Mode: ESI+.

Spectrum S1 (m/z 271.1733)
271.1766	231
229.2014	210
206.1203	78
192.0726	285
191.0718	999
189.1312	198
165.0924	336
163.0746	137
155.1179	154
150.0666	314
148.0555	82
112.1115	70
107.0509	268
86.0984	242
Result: Fragments with one fitting formula: 112.1115 C7H14N+. No confident formula. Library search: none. RT = 116 s

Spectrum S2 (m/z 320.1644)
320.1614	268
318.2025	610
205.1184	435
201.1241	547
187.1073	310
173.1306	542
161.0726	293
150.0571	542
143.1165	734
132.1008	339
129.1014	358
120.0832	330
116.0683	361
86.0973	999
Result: Fragments with one fitting formula: 86.0973 C5H12N+. Commonly read as 86.0973 (leucine or isoleucine immonium), though other structures fit. No confident formula. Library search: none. RT = 113 s

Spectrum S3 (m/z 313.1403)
313.1385	493	C14H21N2O6+ (precursor)
311.1902	347
311.1567	275
278.1013	756	C14H16NO5+ loss of H2O + NH3
260.0906	257	C14H14NO4+ loss of 2 H2O + NH3
253.1206	671	C12H17N2O4+ loss of C2H4O2
250.1046	268
236.0908	999	C12H14NO4+ loss of C2H7NO2
208.0987	381	C11H14NO3+
157.1329	301	C8H17N2O+
136.0374	296
120.0825	238
114.0669	414
86.0979	278	C5H12N+
Result: Best ion formula, uncertain: C14H21N2O6+. A better scan would help confirm this. RT = 115 s

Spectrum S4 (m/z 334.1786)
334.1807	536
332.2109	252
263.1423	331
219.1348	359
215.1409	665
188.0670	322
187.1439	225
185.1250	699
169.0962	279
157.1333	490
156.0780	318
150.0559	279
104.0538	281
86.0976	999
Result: Fragments with one fitting formula: 86.0976 C5H12N+. Commonly read as 86.0976 (leucine or isoleucine immonium), though other structures fit. No confident formula. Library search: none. RT = 113 s

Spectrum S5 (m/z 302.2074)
302.2055	402	C14H28N3O4+ (precursor)
287.1320	224
203.1405	450	C9H19N2O3+ loss of C5H9NO
185.1315	362
171.1138	999	C8H15N2O2+
159.0907	383	C10H11N2+
158.1386	122
157.1338	259	C8H17N2O+
144.0795	173
143.1185	505	C7H15N2O+
132.1019	271	C6H14NO2+
132.0858	193
118.0865	212	C5H12NO2+
86.0970	459	C5H12N+
Result: Best ion formula, uncertain: C14H28N3O4+. RT = 115 s.
Candidates for C14H27N3O4 [M+H]+, with the chance of each: Ile-Gly-Ile, CCC(C)C(N)C(=O)NCC(=O)NC(C(=O)O)C(C)CC: 9%; CC(C)CC(N)C(=O)NCC(=O)NC(CC(C)C)C(=O)O: 6%; Gly-Leu-Ile, CCC(C)C(NC(=O)C(CC(C)C)NC(=O)CN)C(=O)O: 3%; Gly-Ile-Leu, CCC(C)C(NC(=O)CN)C(=O)NC(CC(C)C)C(=O)O: 3%; other: 79%

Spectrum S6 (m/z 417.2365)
399.2228	284	C18H31N4O6+ loss of H2O
300.1544	288	C13H22N3O5+
298.2136	422	C15H28N3O3+
286.1374	390
233.1492	392	C10H21N2O4+
231.1685	688
201.1204	236
189.0880	242	C7H13N2O4+
187.1447	304	C9H19N2O2+
187.1051	260
187.0687	258
157.1336	297	C8H17N2O+
120.0821	268	C8H10N+
86.0966	999	C5H12N+
Result: Best ion formula, uncertain: C18H33N4O7+. A better scan would help confirm this. RT = 115 s

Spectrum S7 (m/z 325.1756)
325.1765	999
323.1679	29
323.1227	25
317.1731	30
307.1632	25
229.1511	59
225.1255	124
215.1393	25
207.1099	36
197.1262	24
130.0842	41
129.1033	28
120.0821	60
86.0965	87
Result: Ranked ion formulas (unconfirmed): C16H25N2O5+ (55% of fragment height). If right, neutral C16H24N2O5, [M+H]+. Assuming C16H25N2O5+: main product ions: 307.1632 C16H23N2O4+, 225.1255 C11H17N2O3+, 215.1393 C10H19N2O3+, 129.1033 C6H13N2O+, 120.0821 C8H10N+, 86.0965 C5H12N+. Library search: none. RT = 113 s

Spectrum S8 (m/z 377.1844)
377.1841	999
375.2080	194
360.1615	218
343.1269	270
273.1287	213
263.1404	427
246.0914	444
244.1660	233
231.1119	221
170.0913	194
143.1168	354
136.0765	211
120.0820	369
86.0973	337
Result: Fragments with one fitting formula: 120.0820 C8H10N+, 86.0973 C5H12N+. Commonly read as 120.0820 (phenylalanine immonium), 86.0973 (leucine or isoleucine immonium), though other structures fit. Ranked ion formulas (unconfirmed): C15H29N4O5S+ (81% of fragment height). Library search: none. RT = 112 s

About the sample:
Organism or sample type: Mus musculus
Instrument: Bruker impact HD (Q-TOF)
Preparation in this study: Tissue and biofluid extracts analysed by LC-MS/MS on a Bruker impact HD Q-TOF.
Sample metadata: treatment: poly(I:C) (maternal immune stimulation); time: embryonic day 17.5
Project: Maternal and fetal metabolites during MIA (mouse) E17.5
Keywords: Microbiome, pregnancy, fetomaternal
MassIVE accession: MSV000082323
